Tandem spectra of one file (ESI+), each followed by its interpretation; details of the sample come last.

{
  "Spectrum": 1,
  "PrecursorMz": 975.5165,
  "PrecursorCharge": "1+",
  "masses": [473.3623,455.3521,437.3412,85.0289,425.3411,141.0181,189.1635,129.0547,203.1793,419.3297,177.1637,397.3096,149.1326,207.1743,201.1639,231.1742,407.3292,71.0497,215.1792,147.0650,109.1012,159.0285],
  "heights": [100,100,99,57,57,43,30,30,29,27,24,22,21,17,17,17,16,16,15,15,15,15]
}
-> [M+H]+ of C48H78O20; a weak lead is CC1OC(OC2C(OC3C(OC4CCC5(C)C(CCC6(C)C5CC=C5C7CC(C)(CO)C(O)C(O)C7(C)CCC56C)C4(C)CO)OC(C(=O)O)C(O)C3O)OC(CO)C(O)C2O)C(O)C(O)C1O or something close to it. Confidence 0.52. Eluted at 5.5 min.
Peak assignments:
  m/z 473.3623 C30H49O4+
  m/z 455.3521 C30H47O3+
  m/z 437.3412 C30H45O2+
  m/z 425.3411 C29H45O2+
  m/z 419.3297 C30H43O+
  m/z 407.3292 C29H43O+
  m/z 397.3096 C27H41O2+
  m/z 231.1742 C16H23O+
  m/z 215.1792 C16H23+
  m/z 207.1743 C14H23O+
  m/z 203.1793 C15H23+
  m/z 201.1639 C15H21+
  m/z 189.1635 C14H21+
  m/z 177.1637 C13H21+
  m/z 159.0285 C6H7O5+
  m/z 149.1326 C11H17+
  m/z 147.0650 C6H11O4+
  m/z 141.0181 C6H5O4+
  m/z 129.0547 C6H9O3+
  m/z 109.1012 C8H13+
  m/z 85.0289 C4H5O2+
  m/z 71.0497 C4H7O+

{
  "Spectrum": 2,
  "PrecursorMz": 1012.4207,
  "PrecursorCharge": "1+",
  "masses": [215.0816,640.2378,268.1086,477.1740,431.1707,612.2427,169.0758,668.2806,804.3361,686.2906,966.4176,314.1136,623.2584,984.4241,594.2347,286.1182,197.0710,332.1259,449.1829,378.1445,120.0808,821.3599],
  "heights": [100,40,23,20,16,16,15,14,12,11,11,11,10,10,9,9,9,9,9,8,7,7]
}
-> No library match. No confident formula. Neutral losses: CO to 984.4241, CH2O2 to 966.4176. Small ions: 120.0808 C8H10N+. Eluted at 5.5 min.

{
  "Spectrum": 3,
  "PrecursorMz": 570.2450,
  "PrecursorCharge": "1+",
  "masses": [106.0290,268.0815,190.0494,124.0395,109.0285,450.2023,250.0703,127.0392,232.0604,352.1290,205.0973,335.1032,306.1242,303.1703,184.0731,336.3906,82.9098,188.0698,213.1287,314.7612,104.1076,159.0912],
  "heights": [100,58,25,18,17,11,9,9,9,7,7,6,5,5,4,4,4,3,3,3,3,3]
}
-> Best ion formula, uncertain: C29H36N3O9+. Confidence 0.51. Eluted at 5.6 min.
Peak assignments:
  m/z 450.2023 C25H28N3O5+ (C4H8O4 lost)
  m/z 352.1290 C19H18N3O4+
  m/z 335.1032 C19H15N2O4+
  m/z 306.1242 C18H16N3O2+
  m/z 303.1703 C17H23N2O3+
  m/z 268.0815 C12H14NO6+
  m/z 250.0703 C12H12NO5+
  m/z 232.0604 C12H10NO4+
  m/z 205.0973 C11H13N2O2+
  m/z 190.0494 C10H8NO3+
  m/z 127.0392 C6H7O3+
  m/z 124.0395 C6H6NO2+
  m/z 109.0285 C6H5O2+
  m/z 106.0290 C6H4NO+

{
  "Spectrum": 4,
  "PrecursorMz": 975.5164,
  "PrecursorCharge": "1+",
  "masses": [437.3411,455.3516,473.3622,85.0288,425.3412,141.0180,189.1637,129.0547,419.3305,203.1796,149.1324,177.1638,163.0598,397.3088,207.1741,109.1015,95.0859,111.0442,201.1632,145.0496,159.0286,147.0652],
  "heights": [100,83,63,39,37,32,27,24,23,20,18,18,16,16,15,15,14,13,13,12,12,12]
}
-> [M+H]+ of C48H78O20; a weak lead is CC1OC(OC2C(OC3C(OC4CCC5(C)C(CCC6(C)C5CC=C5C7CC(C)(CO)C(O)C(O)C7(C)CCC56C)C4(C)CO)OC(C(=O)O)C(O)C3O)OC(CO)C(O)C2O)C(O)C(O)C1O or something close to it. Likely class: Prenol lipids. Confidence 0.52. Eluted at 5.5 min.
Peak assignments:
  m/z 473.3622 C30H49O4+
  m/z 455.3516 C30H47O3+
  m/z 437.3411 C30H45O2+
  m/z 425.3412 C29H45O2+
  m/z 419.3305 C30H43O+
  m/z 397.3088 C27H41O2+
  m/z 207.1741 C14H23O+
  m/z 203.1796 C15H23+
  m/z 201.1632 C15H21+
  m/z 189.1637 C14H21+
  m/z 177.1638 C13H21+
  m/z 163.0598 C6H11O5+
  m/z 159.0286 C6H7O5+
  m/z 149.1324 C11H17+
  m/z 147.0652 C6H11O4+
  m/z 145.0496 C6H9O4+
  m/z 141.0180 C6H5O4+
  m/z 129.0547 C6H9O3+
  m/z 111.0442 C6H7O2+
  m/z 109.1015 C8H13+
  m/z 95.0859 C7H11+
  m/z 85.0288 C4H5O2+

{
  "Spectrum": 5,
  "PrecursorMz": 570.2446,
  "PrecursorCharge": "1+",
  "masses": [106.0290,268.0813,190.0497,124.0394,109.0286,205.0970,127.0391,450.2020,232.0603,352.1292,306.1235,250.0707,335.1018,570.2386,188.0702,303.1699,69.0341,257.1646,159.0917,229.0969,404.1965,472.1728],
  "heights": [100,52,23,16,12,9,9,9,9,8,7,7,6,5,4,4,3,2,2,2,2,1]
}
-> Best ion formula, uncertain: C29H36N3O9+. Confidence 0.51. Eluted at 5.6 min.
Peak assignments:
  m/z 570.2386 precursor
  m/z 450.2020 C25H28N3O5+ (C4H8O4 lost)
  m/z 352.1292 C19H18N3O4+
  m/z 335.1018 C19H15N2O4+
  m/z 306.1235 C18H16N3O2+
  m/z 268.0813 C12H14NO6+
  m/z 250.0707 C12H12NO5+
  m/z 232.0603 C12H10NO4+
  m/z 205.0970 C11H13N2O2+
  m/z 190.0497 C10H8NO3+
  m/z 188.0702 C11H10NO2+
  m/z 127.0391 C6H7O3+
  m/z 124.0394 C6H6NO2+
  m/z 109.0286 C6H5O2+
  m/z 106.0290 C6H4NO+

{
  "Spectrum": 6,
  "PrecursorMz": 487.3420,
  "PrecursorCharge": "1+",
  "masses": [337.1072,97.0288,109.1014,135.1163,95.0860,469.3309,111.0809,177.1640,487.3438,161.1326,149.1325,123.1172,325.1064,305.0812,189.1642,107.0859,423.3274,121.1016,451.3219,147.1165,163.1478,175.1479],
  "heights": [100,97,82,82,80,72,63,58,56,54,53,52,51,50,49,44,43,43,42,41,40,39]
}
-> Ion C30H47O5+, likely [M+H]+ of C30H46O5; structure open. Confidence 0.72. Eluted at 5.5 min.
Peak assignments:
  m/z 487.3438 precursor
  m/z 469.3309 C30H45O4+ (H2O lost)
  m/z 451.3219 C30H43O3+ (2 H2O lost)
  m/z 423.3274 C29H43O2+ (CH2O2 + H2O lost)
  m/z 189.1642 C14H21+
  m/z 177.1640 C13H21+
  m/z 175.1479 C13H19+
  m/z 163.1478 C12H19+
  m/z 161.1326 C12H17+
  m/z 149.1325 C11H17+
  m/z 147.1165 C11H15+
  m/z 135.1163 C10H15+
  m/z 123.1172 C9H15+
  m/z 121.1016 C9H13+
  m/z 111.0809 C7H11O+
  m/z 109.1014 C8H13+
  m/z 107.0859 C8H11+
  m/z 97.0288 C5H5O2+
  m/z 95.0860 C7H11+

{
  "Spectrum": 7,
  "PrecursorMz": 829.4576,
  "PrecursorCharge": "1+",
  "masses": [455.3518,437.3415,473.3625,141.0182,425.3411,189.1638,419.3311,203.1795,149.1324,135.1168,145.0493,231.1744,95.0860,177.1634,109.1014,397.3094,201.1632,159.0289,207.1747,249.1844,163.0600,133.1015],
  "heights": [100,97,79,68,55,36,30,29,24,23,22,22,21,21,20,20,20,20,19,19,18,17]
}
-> [M+H]+ of C42H68O16; a weak lead is CC1(CO)CC2C3=CCC4C5(C)CCC(OC6OC(C(=O)O)C(O)C(O)C6OC6OC(CO)C(O)C(O)C6O)C(C)(CO)C5CCC4(C)C3(C)CCC2(C)C(O)C1O or something close to it. Confidence 0.51. Eluted at 5.6 min.
Peak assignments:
  m/z 473.3625 C30H49O4+
  m/z 455.3518 C30H47O3+
  m/z 437.3415 C30H45O2+
  m/z 425.3411 C29H45O2+
  m/z 419.3311 C30H43O+
  m/z 397.3094 C27H41O2+
  m/z 249.1844 C16H25O2+
  m/z 231.1744 C16H23O+
  m/z 207.1747 C14H23O+
  m/z 203.1795 C15H23+
  m/z 201.1632 C15H21+
  m/z 189.1638 C14H21+
  m/z 177.1634 C13H21+
  m/z 163.0600 C6H11O5+
  m/z 159.0289 C6H7O5+
  m/z 149.1324 C11H17+
  m/z 145.0493 C6H9O4+
  m/z 141.0182 C6H5O4+
  m/z 135.1168 C10H15+
  m/z 133.1015 C10H13+
  m/z 109.1014 C8H13+
  m/z 95.0860 C7H11+

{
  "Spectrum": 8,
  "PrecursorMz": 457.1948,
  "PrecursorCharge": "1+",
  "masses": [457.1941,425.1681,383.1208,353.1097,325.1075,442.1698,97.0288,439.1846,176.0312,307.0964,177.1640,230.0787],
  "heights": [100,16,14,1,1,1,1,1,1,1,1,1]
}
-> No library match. Candidate ion formulas, none certain: C22H30N2NaO7+, score 0.68. The first would be C22H30N2O7 as [M+Na]+. Assuming C22H30N2NaO7+: fragments: 439.1846 C22H28N2NaO6+, 425.1681 C21H26N2NaO6+, 383.1208 C18H20N2NaO6+, 353.1097 C17H18N2NaO5+, 325.1075 C19H17O5+, 307.0964 C19H15O4+, 176.0312 C7H7NNaO3+, 97.0288 C5H5O2+. Neutral losses: CH4O to 425.1681. Eluted at 5.5 min.

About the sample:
Species: Pueraria montana
Acquired on: Orbitrap Fusion
Study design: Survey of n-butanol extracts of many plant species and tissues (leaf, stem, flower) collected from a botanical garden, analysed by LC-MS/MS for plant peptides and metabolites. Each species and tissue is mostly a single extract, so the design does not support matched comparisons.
Setting: botanical garden, adult live plants
Dataset: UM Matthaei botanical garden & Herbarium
Tags: Plant peptides
Accession: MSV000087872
